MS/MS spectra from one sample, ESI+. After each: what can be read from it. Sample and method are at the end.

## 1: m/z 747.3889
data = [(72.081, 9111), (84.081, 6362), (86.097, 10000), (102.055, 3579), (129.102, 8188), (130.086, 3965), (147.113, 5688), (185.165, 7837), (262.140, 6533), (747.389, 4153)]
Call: [M+H]+ of C31H54N8O13; a weak lead is CC(C)CC(NC(=O)C(N)C(C)C)C(=O)NC(CO)C(=O)NCC(=O)NC(CCC(=O)O)C(=O)NC(CC(=O)O)C(=O)NC(CCCCN)C(=O)O or something close to it. Elutes at 0.4 min.
Assigned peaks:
  72.081 C4H10N+
  84.081 C5H10N+
  86.097 C5H12N+
  102.055 C4H8NO2+
  130.086 C6H12NO2+
  147.113 C6H15N2O2+
  185.165 C10H21N2O+
  262.140 C10H20N3O5+
  747.389 precursor
Ranked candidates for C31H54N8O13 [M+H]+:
  0.33 CC(C)CC(NC(=O)C(N)C(C)C)C(=O)NC(CO)C(=O)NCC(=O)NC(CCC(=O)O)C(=O)NC(CC(=O)O)C(=O)NC(CCCCN)C(=O)O
  0.67 not listed

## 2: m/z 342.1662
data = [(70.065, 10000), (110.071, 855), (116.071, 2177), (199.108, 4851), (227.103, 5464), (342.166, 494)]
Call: [M+H]+ of C15H23N3O6; probably Pro-Glu-Pro, O=C(O)CCC(NC(=O)C1CCCN1)C(=O)N1CCCC1C(=O)O or a near isomer. Class: Polypeptides. Elutes at 0.4 min.
Assigned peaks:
  70.065 C4H8N+
  110.071 C5H8N3+
  116.071 C5H10NO2+
  199.108 C9H15N2O3+ (loss of C6H9NO3)
  227.103 C10H15N2O4+ (loss of C5H9NO2)
  342.166 precursor
Ranked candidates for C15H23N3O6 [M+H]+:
  0.73 Pro-Glu-Pro, O=C(O)CCC(NC(=O)C1CCCN1)C(=O)N1CCCC1C(=O)O
  0.27 not listed

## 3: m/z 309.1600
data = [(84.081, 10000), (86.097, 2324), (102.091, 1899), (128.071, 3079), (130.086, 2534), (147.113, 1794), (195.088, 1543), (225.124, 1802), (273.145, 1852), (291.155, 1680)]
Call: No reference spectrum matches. Formula candidates: C19H21N2O2+, score 0.32. Fragments with one fitting formula: 147.113 C6H15N2O2+, 130.086 C6H12NO2+, 128.071 C6H10NO2+, 102.091 C5H12NO+, 86.097 C5H12N+, 84.081 C5H10N+. Elutes at 0.3 min.

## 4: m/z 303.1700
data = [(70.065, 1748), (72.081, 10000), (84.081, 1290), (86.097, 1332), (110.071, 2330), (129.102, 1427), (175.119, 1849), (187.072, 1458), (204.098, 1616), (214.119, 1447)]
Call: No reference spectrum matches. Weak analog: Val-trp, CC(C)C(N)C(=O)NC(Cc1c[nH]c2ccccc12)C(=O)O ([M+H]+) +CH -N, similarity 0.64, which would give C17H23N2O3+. Formula candidates: C17H23N2O3+, score 0.45. Fragments with one fitting formula: 110.071 C5H8N3+, 86.097 C5H12N+, 84.081 C5H10N+, 72.081 C4H10N+, 70.065 C4H8N+. Elutes at 0.3 min.

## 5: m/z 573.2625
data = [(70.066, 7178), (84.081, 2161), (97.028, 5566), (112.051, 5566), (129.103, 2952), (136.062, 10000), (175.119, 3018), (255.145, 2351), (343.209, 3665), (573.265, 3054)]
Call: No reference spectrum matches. Formula: undetermined. Fragments with one fitting formula: 136.062 C5H6N5+, 112.051 C4H6N3O+, 97.028 C5H5O2+, 84.081 C5H10N+, 70.066 C4H8N+. Elutes at 0.4 min.

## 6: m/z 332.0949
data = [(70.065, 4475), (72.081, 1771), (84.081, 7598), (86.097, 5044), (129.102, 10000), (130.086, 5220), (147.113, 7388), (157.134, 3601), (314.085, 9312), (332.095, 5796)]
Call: C11H19NNaO9+; most likely C11H19NO9 as [M+Na]+. No structure assigned. A better scan would help confirm this. Elutes at 0.3 min.
Assigned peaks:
  70.065 C4H8N+
  72.081 C4H10N+
  84.081 C5H10N+
  86.097 C5H12N+
  130.086 C6H12NO2+
  314.085 C11H17NNaO8+ (loss of H2O)
  332.095 precursor
Ranked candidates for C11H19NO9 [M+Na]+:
  0.25 N-acetylneuraminate, CC(=O)NC1C(O)CC(O)(C(=O)O)OC1C(O)C(O)CO
  0.07 CC(=O)NC(O)(CC(=O)C(=O)O)CC(O)C(O)C(O)CO
  0.07 CC(=O)N(O)C1C(O)CC(O)(C(=O)O)OC1CC(O)CO
  0.06 CC(=O)NC1CC(O)(C(=O)O)OC(C(O)C(O)CO)C1O
  0.55 not listed

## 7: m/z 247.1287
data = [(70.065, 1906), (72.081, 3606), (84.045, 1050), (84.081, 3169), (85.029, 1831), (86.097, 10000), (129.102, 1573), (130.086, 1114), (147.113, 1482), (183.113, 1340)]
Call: C10H19N2O5+; most likely C10H18N2O5 as [M+H]+. No structure assigned. Class: Carboxylic acids and derivatives. Elutes at 0.4 min.
Assigned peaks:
  70.065 C4H8N+ (loss of C6H11NO5)
  72.081 C4H10N+ (loss of C6H9NO5)
  84.045 C4H6NO+ (loss of C6H13NO4)
  84.081 C5H10N+ (loss of C5H9NO5)
  85.029 C4H5O2+ (loss of C6H14N2O3)
  86.097 C5H12N+ (loss of C5H7NO5)
  130.086 C6H12NO2+ (loss of C4H7NO3)
  147.113 C6H15N2O2+ (loss of C4H4O3)
  183.113 C9H15N2O2+ (loss of CH2O2 + H2O)
Ranked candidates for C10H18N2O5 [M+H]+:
  0.13 Ile-Asp, CCC(C)C(N)C(=O)NC(CC(=O)O)C(=O)O
  0.11 Leu-Asp, CC(C)CC(N)C(=O)NC(CC(=O)O)C(=O)O
  0.07 Asp-Ile, CCC(C)C(NC(=O)C(N)CC(=O)O)C(=O)O
  0.69 not listed

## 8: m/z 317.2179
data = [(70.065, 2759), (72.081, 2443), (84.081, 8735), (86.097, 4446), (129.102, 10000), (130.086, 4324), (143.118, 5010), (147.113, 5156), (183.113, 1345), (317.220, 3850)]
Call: [M+H]+ of C14H28N4O4; a weak lead is isoleucylglycyllysine, CCC(C)C(N)C(=O)NCC(=O)NC(CCCCN)C(=O)O or something close to it. Class: Polypeptides. Elutes at 0.3 min.
Assigned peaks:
  70.065 C4H8N+
  72.081 C4H10N+
  84.081 C5H10N+
  86.097 C5H12N+
  130.086 C6H12NO2+ (loss of C8H17N3O2)
  143.118 C7H15N2O+ (loss of C7H14N2O3)
  147.113 C6H15N2O2+ (loss of C8H14N2O2)
  183.113 C9H15N2O2+ (loss of C5H14N2O2)
  317.220 precursor
Ranked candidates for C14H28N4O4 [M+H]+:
  0.09 leucylglycyllysine, CC(C)CC(N)C(=O)NCC(=O)NC(CCCCN)C(=O)O
  0.07 isoleucylglycyllysine, CCC(C)C(N)C(=O)NCC(=O)NC(CCCCN)C(=O)O
  0.04 glycylisoleucyllysine, CCC(C)C(NC(=O)CN)C(=O)NC(CCCCN)C(=O)O
  0.80 not listed

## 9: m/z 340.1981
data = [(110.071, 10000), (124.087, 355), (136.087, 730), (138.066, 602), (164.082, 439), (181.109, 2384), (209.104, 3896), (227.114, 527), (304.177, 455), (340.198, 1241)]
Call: [M+H]+ of C15H25N5O4; a weak lead is CC(C)CC(N)C(=O)NC(Cc1cnc[nH]1)C(=O)NC(C)C(=O)O or something close to it. Class: Polypeptides. Elutes at 0.4 min.
Assigned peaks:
  110.071 C5H8N3+
  136.087 C7H10N3+
  138.066 C6H8N3O+
  164.082 C8H10N3O+ (loss of C7H16N2O3)
  181.109 C8H13N4O+ (loss of C7H13NO3)
  209.104 C9H13N4O2+ (loss of C6H13NO2)
  227.114 C9H15N4O3+ (loss of C6H11NO)
  304.177 C15H22N5O2+ (loss of 2 H2O)
  340.198 precursor

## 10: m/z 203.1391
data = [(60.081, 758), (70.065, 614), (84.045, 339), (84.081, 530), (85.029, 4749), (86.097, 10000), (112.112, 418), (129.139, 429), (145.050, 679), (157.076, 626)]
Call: C9H19N2O3+; most likely C9H18N2O3 as [M+H]+. No structure assigned. Class: Carboxylic acids and derivatives. Elutes at 0.4 min.
Assigned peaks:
  60.081 C3H10N+ (loss of C6H9NO3)
  70.065 C4H8N+ (loss of C5H11NO3)
  84.081 C5H10N+ (loss of C4H9NO3)
  85.029 C4H5O2+ (loss of C5H14N2O)
  86.097 C5H12N+ (loss of C4H7NO3)
  112.112 C7H14N+ (loss of C2H5NO3)
  129.139 C7H17N2+ (loss of C2H2O3)

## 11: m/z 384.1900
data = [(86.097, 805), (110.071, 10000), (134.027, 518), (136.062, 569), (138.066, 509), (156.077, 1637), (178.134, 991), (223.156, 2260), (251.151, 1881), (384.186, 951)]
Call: [M+H]+ of C16H25N5O6; a weak lead is CC(C)CC(NC(=O)C(Cc1cnc[nH]1)NC(=O)C(N)CC(=O)O)C(=O)O or something close to it. Class: Polypeptides. Elutes at 0.3 min.
Assigned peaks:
  86.097 C5H12N+
  110.071 C5H8N3+
  136.062 C5H6N5+
  138.066 C6H8N3O+
  156.077 C6H10N3O2+
  178.134 C10H16N3+
  223.156 C11H19N4O+ (loss of C5H7NO5)
  251.151 C12H19N4O2+ (loss of C4H7NO4)
  384.186 precursor

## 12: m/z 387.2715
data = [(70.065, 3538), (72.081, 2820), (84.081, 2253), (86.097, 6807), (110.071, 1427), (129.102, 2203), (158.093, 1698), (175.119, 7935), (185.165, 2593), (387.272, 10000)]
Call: [M+H]+ of C17H34N6O4; a weak lead is isoleucylvalylarginine, CCC(C)C(N)C(=O)NC(C(=O)NC(CCCN=C(N)N)C(=O)O)C(C)C or something close to it. Class: Polypeptides. Elutes at 0.4 min.
Assigned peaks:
  70.065 C4H8N+
  72.081 C4H10N+
  84.081 C5H10N+
  86.097 C5H12N+
  110.071 C5H8N3+
  158.093 C6H12N3O2+
  175.119 C6H15N4O2+
  185.165 C10H21N2O+
  387.272 precursor
Ranked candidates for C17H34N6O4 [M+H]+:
  0.19 isoleucylvalylarginine, CCC(C)C(N)C(=O)NC(C(=O)NC(CCCN=C(N)N)C(=O)O)C(C)C
  0.08 leucylvalylarginine, CC(C)CC(N)C(=O)NC(C(=O)NC(CCCNC(=N)N)C(=O)O)C(C)C
  0.05 valylleucylarginine, CC(C)CC(NC(=O)C(N)C(C)C)C(=O)NC(CCCN=C(N)N)C(=O)O
  0.05 VIR, CCC(C)C(NC(=O)C(N)C(C)C)C(=O)NC(CCCN=C(N)N)C(=O)O
  0.63 not listed

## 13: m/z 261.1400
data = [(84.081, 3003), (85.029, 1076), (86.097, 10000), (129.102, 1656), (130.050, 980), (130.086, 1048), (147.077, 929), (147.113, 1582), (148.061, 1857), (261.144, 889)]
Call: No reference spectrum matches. Formula: undetermined. Fragments with one fitting formula: 147.113 C6H15N2O2+, 130.086 C6H12NO2+, 86.097 C5H12N+, 84.081 C5H10N+. Elutes at 0.4 min.

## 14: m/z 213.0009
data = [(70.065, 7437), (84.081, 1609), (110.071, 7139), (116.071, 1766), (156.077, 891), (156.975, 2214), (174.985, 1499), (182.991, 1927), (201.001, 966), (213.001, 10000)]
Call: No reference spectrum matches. Formula: undetermined. Neutral losses: CH2O to 182.991. Elutes at 0.3 min.

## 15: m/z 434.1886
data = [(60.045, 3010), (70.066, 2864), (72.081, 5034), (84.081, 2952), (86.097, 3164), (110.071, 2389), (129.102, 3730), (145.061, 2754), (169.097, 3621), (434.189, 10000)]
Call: Ion formula probably C16H28N5O9+. This ion alone may not settle the call. Elutes at 0.4 min.
Assigned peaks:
  60.045 C2H6NO+
  70.066 C4H8N+
  72.081 C4H10N+
  84.081 C5H10N+
  86.097 C5H12N+
  110.071 C5H8N3+
  145.061 C5H9N2O3+
  169.097 C8H13N2O2+
  434.189 precursor

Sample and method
Organism or sample type: Mus musculus
Instrument: Q Exactive
Study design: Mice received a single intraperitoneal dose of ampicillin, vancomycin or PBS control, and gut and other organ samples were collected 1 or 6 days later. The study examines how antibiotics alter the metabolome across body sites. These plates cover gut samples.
Extract: methanol-water (1:1)
Material: colon
Method: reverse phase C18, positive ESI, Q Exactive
Project: ABX 3D Mouse Plates 1-16
